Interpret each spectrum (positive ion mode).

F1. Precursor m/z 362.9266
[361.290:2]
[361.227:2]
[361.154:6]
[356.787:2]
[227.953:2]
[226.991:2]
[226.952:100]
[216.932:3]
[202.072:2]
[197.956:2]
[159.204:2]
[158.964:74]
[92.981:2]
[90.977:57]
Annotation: Likely inorganic or metal-containing ion. (p = 0.80). RT 10.0 min.

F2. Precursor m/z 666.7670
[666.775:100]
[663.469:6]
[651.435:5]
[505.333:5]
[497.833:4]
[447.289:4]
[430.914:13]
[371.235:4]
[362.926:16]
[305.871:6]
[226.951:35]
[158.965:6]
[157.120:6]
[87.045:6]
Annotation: Likely inorganic or metal-containing ion. (p = 0.80). RT 10.0 min.

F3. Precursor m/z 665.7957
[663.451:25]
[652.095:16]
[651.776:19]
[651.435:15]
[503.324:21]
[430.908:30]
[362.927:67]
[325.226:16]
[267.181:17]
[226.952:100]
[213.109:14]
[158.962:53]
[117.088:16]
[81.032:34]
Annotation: Likely inorganic or metal-containing ion. (p = 0.80). RT 10.0 min.

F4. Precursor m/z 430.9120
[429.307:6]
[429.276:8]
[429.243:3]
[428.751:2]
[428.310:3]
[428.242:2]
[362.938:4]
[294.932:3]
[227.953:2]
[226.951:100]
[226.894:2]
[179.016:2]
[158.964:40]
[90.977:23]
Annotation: Likely inorganic or metal-containing ion. (p = 0.80). RT 10.1 min.

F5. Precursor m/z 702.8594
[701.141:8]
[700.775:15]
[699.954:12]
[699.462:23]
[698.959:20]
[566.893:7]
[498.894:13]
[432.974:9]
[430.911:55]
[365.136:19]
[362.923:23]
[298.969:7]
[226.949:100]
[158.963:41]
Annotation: Probably not a sample metabolite as such: salt cluster ion, C10H6O16F6Na9+. A better scan would help confirm this. (p = 0.81). RT 10.1 min.

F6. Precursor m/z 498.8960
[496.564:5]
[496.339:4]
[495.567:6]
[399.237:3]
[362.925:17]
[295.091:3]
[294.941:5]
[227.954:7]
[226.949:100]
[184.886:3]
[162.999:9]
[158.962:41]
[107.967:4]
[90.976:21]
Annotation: Likely inorganic or metal-containing ion. (p = 0.80). RT 10.1 min.

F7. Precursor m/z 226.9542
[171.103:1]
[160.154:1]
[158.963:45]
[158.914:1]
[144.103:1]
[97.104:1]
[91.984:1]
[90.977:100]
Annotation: Probably not a sample metabolite as such: salt cluster ion, C3HO4F3Na3+. (p = 0.97). RT 10.2 min.

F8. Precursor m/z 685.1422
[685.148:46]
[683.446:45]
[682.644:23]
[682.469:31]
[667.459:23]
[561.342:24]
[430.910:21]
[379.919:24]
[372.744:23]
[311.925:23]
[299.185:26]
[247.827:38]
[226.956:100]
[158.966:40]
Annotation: Likely inorganic or metal-containing ion. (p = 0.65). RT 10.2 min.

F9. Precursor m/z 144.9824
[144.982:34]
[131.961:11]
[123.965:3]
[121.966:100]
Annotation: Likely inorganic or metal-containing ion. (p = 0.80). RT 10.2 min.

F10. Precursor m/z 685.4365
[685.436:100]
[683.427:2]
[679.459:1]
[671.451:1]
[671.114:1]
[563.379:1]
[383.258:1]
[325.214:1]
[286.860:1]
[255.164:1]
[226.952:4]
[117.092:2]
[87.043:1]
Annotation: The ion is C42H63NaO4P+. Another ion of the same compound would help confirm this. RT 10.2 min.

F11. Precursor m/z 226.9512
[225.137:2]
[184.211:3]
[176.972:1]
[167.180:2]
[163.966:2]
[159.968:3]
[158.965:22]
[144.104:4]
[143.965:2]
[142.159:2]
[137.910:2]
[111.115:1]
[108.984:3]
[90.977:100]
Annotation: Likely inorganic or metal-containing ion. (p = 0.80). RT 10.4 min.

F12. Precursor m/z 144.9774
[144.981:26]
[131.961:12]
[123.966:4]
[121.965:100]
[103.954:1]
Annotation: Likely inorganic or metal-containing ion. A better scan would help confirm this. (p = 0.51). RT 10.4 min.

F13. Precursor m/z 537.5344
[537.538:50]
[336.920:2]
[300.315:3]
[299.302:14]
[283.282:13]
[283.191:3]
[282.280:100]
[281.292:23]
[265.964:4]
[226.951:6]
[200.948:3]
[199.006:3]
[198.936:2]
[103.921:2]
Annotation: Tentatively N-[2-(hexadecanoylamino)ethyl]hexadecanamide, CCCCCCCCCCCCCCCC(=O)NCCNC(=O)CCCCCCCCCCCCCCC or a related isomer (C34H68N2O2, [M+H]+). A better scan would help confirm this. (p = 0.70). RT 10.4 min.
Candidates for C34H68N2O2 [M+H]+, with the chance of each: 0.70 N-[2-(hexadecanoylamino)ethyl]hexadecanamide, CCCCCCCCCCCCCCCC(=O)NCCNC(=O)CCCCCCCCCCCCCCC; 0.30 something else
Assigned peaks: 282.280 C18H36NO+; 537.538 C34H69N2O2+ (precursor)

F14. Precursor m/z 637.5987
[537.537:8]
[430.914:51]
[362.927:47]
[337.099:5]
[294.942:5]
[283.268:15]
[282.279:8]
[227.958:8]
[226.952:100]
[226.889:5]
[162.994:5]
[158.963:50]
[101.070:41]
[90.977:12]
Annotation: Likely inorganic or metal-containing ion. (p = 0.80). RT 10.5 min.

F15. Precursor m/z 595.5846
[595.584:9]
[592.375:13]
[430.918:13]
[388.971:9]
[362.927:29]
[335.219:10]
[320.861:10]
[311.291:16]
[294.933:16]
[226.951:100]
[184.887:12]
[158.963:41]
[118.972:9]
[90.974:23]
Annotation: Likely inorganic or metal-containing ion. (p = 0.65). RT 10.5 min.

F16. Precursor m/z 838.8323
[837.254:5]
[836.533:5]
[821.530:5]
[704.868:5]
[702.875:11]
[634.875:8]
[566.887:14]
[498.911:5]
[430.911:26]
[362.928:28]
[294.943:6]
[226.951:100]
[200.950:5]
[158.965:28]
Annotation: Probably not a sample metabolite as such: salt cluster ion, C12H8O20F6Na11+. (p = 0.77). RT 10.6 min.

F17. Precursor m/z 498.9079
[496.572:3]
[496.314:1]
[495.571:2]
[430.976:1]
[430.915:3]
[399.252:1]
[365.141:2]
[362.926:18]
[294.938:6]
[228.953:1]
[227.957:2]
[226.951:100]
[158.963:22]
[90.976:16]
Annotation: Likely inorganic or metal-containing ion. (p = 0.80). RT 10.6 min.

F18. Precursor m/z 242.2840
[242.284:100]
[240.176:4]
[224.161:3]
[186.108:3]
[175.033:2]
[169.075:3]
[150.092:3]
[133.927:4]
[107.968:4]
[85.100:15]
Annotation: The ion is C16H36N+. RT 10.6 min.

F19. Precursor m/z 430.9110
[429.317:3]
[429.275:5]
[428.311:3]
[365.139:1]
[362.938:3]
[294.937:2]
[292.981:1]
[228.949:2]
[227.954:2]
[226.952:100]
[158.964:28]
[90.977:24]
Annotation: Likely inorganic or metal-containing ion. (p = 0.80). RT 10.6 min.

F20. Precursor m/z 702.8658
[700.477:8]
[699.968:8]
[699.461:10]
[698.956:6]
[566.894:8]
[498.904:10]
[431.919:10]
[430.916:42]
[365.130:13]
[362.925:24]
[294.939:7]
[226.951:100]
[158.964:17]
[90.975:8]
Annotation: Probably not a sample metabolite as such: salt cluster ion, C10H6O16F6Na9+. A better scan would help confirm this. (p = 0.86). RT 10.7 min.

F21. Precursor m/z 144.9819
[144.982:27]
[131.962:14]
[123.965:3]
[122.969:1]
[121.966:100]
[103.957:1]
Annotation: Likely inorganic or metal-containing ion. (p = 0.80). RT 10.7 min.

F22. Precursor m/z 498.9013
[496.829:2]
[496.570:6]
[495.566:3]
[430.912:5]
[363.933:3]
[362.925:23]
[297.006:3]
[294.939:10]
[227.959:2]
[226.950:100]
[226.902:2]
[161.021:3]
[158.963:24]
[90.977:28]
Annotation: Likely inorganic or metal-containing ion. (p = 0.80). RT 10.7 min.

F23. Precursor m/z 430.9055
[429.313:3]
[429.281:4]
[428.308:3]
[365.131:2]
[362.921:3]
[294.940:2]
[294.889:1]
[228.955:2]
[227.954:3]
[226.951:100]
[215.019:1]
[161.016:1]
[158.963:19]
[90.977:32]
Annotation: Likely inorganic or metal-containing ion. (p = 0.80). RT 10.7 min.

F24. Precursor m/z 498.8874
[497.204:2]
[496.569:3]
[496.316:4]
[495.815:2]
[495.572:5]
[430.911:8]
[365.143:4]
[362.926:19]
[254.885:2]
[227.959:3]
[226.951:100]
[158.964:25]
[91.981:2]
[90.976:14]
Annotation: Likely inorganic or metal-containing ion. (p = 0.80). RT 10.8 min.

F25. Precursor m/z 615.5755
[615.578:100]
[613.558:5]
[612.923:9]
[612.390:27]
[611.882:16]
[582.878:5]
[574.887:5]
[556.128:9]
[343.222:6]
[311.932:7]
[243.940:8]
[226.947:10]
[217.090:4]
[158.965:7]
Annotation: Best ion formula, uncertain: C38H76N2NaO2+. Another ion of the same compound would help confirm this. RT 10.8 min.

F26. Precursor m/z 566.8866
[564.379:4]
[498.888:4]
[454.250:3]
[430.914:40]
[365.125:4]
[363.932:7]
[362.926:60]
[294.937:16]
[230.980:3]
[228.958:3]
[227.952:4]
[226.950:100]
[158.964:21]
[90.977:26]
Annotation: Likely inorganic or metal-containing ion. (p = 0.80). RT 10.8 min.

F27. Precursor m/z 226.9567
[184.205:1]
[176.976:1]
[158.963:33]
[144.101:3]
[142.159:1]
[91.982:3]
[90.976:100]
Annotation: Likely inorganic or metal-containing ion. A better scan would help confirm this. (p = 0.59). RT 10.8 min.

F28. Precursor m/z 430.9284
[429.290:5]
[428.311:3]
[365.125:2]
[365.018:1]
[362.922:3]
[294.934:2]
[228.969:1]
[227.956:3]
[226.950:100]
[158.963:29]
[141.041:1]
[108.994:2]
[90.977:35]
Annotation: Likely inorganic or metal-containing ion. (p = 0.80). RT 10.8 min.

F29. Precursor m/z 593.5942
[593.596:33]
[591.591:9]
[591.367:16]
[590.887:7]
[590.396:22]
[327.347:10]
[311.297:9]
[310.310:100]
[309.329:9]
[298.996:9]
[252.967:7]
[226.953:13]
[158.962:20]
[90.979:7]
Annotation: Tentatively CCCCCCCCCCCCCCCCCC(=O)NCCNC(=O)CCCCCCCCCCCCCCCCC or a related isomer (C38H76N2O2, [M+H]+). A better scan would help confirm this. (p = 0.64). RT 10.9 min.
Candidates for C38H76N2O2 [M+H]+, with the chance of each: 0.64 CCCCCCCCCCCCCCCCCC(=O)NCCNC(=O)CCCCCCCCCCCCCCCCC; 0.05 CC(C)CCCCCCCCCCCCCCC(=O)NCCNC(=O)CCCCCCCCCCCCCCC(C)C; 0.31 something else
Assigned peaks: 310.310 C20H40NO+; 593.596 C38H77N2O2+ (precursor)

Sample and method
Source: Homo sapiens
Mass spectrometer: maXis
Material: feces
Data set: Danone fermentation study
MassIVE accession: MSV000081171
